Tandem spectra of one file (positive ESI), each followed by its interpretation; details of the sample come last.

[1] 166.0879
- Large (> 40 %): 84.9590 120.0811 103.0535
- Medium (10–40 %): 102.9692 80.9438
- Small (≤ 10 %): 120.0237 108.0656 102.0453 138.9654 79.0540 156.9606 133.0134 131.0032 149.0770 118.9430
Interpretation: Fragments with one fitting formula: 120.0811 C8H10N+, 79.0540 C6H7+. Observed at 64 s.

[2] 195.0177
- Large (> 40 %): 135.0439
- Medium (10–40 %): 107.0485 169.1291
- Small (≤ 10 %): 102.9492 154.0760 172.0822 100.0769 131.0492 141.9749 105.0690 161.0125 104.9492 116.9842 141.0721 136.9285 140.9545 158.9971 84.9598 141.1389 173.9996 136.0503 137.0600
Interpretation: Unknown. Observed at 75 s.

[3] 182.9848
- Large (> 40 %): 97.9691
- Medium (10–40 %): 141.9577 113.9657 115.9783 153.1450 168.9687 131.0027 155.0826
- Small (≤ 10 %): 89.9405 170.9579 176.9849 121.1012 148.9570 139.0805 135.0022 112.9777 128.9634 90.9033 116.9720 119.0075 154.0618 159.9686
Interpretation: Likely inorganic or metal-containing ion. Observed at 80 s.

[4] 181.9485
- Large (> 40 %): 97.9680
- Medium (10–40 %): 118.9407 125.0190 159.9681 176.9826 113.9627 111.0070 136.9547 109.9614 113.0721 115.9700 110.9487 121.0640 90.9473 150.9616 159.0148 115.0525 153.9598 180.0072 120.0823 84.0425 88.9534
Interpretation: Likely inorganic or metal-containing ion. Observed at 90 s.

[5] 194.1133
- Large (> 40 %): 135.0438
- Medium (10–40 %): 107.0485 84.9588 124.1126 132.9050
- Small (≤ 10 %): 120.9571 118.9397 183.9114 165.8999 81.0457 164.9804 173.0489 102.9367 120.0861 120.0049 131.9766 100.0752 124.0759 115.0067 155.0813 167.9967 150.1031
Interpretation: Not annotated. Observed at 92 s.

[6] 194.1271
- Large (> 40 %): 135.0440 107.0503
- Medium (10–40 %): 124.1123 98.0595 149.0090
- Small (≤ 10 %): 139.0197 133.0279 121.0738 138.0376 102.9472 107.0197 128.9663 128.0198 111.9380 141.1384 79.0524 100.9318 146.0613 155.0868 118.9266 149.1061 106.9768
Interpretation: Fragments with one fitting formula: 141.1384 C8H17N2+, 124.1123 C8H14N+. Observed at 98 s.

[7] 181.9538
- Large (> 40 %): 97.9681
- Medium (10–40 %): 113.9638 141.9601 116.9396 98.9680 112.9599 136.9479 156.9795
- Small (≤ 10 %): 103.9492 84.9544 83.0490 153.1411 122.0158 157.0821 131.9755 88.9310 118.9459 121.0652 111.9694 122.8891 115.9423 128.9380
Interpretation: Likely inorganic or metal-containing ion. Observed at 107 s.

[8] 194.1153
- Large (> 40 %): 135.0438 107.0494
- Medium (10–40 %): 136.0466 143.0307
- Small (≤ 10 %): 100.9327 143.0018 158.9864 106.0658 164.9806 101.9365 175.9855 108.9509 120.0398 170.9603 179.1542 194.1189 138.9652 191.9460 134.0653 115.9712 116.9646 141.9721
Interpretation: No confident match or formula. Observed at 113 s.

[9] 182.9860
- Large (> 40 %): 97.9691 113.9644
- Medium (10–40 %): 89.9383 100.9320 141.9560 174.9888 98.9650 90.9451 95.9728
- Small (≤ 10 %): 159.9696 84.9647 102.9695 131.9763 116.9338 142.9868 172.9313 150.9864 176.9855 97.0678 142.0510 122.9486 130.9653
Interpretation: Likely inorganic or metal-containing ion. Observed at 121 s.

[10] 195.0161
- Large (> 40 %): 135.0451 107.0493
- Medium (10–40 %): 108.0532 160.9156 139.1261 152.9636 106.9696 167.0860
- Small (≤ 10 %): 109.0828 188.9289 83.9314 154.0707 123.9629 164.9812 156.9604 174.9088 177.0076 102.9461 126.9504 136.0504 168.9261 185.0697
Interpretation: No confident match or formula. Observed at 123 s.

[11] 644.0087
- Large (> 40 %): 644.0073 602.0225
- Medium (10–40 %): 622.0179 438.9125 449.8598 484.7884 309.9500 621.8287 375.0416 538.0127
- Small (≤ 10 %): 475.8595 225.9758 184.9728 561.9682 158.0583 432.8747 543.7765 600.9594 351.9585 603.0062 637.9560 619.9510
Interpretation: Likely inorganic or metal-containing ion. Observed at 126 s.

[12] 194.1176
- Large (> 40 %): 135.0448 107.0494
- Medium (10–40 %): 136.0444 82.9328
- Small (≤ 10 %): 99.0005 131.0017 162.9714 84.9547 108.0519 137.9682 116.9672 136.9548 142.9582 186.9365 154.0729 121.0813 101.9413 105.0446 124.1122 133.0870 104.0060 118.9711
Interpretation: The ion is C11H16NO2+. This scan alone may not settle the call. Observed at 130 s.
Assigned peaks: m/z 107.0494 C7H7O+ loss of C4H9NO; m/z 124.1122 C8H14N+ loss of C3H2O2; m/z 135.0448 C8H7O2+ loss of C3H9N

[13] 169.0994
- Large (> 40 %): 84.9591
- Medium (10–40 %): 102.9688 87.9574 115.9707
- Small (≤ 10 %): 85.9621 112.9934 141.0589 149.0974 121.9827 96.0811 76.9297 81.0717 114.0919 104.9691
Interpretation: Fragments with one fitting formula: 114.0919 C6H12NO+, 96.0811 C6H10N+. Observed at 131 s.

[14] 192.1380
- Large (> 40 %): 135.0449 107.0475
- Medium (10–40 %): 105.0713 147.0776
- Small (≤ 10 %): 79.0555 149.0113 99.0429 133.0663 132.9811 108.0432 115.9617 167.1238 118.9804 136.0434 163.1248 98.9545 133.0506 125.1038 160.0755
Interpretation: The ion is C12H18NO+. This scan alone may not settle the call. Much of the strong signal is not assigned to this ion. Observed at 138 s.

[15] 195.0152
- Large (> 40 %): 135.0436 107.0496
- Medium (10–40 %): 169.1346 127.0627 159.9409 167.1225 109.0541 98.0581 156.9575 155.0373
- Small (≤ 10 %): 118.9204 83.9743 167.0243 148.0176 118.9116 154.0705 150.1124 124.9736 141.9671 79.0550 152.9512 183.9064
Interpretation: No confident match or formula. Observed at 144 s.

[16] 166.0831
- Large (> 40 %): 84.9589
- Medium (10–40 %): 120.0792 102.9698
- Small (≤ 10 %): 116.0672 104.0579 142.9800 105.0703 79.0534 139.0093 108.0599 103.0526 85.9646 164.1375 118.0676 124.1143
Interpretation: Tentative composition C4H12N3O4+. Possibly formed in the source. Much of the strong signal is not assigned to this ion. Observed at 158 s.

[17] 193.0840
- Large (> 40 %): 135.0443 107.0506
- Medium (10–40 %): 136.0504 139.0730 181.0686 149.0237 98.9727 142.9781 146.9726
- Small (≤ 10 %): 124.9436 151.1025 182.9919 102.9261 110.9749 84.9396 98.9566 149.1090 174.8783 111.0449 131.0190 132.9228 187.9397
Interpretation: Tentative composition C9H14NaO3+. This scan alone may not settle the call. Observed at 159 s.

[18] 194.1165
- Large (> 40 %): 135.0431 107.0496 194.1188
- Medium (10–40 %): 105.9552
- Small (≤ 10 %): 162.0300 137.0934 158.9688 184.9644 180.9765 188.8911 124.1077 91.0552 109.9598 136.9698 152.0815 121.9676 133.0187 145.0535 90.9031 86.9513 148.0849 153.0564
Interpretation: Tentative composition C11H16NO2+. Observed at 160 s.
Assigned peaks: m/z 107.0496 C7H7O+ loss of C4H9NO; m/z 135.0431 C8H7O2+ loss of C3H9N; m/z 194.1188 C11H16NO2+ (precursor)

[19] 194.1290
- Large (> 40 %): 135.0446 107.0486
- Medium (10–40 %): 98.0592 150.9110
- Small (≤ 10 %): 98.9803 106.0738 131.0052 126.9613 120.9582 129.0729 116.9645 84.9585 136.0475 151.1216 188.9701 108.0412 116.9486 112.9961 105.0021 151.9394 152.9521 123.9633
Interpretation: Tentative composition C10H16N3O+. The call may need more than this one scan. Much of the strong signal is not assigned to this ion. Observed at 165 s.

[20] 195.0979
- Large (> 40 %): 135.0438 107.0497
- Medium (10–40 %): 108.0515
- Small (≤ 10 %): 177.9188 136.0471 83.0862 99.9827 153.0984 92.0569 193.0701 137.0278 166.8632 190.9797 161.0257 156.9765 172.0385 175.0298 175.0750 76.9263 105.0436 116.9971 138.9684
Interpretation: Fragments with one fitting formula: 83.0862 C6H11+. Observed at 182 s.

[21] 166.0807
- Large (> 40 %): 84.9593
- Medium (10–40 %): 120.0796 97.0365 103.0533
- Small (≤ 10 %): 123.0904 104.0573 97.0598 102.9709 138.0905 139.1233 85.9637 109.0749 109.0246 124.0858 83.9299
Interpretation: Not annotated. Observed at 185 s.

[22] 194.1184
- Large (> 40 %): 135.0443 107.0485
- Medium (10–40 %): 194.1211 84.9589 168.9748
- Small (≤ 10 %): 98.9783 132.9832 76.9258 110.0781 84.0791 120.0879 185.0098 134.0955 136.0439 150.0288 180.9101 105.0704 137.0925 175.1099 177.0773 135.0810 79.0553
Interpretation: The ion is C11H16NO2+. This scan alone may not settle the call. Observed at 197 s.
Assigned peaks: m/z 105.0704 C8H9+ loss of C3H7NO2; m/z 107.0485 C7H7O+ loss of C4H9NO; m/z 134.0955 C9H12N+ loss of C2H4O2; m/z 135.0443 C8H7O2+ loss of C3H9N; m/z 135.0810 C9H11O+ loss of C2H5NO

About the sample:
MS platform: maXis
Sample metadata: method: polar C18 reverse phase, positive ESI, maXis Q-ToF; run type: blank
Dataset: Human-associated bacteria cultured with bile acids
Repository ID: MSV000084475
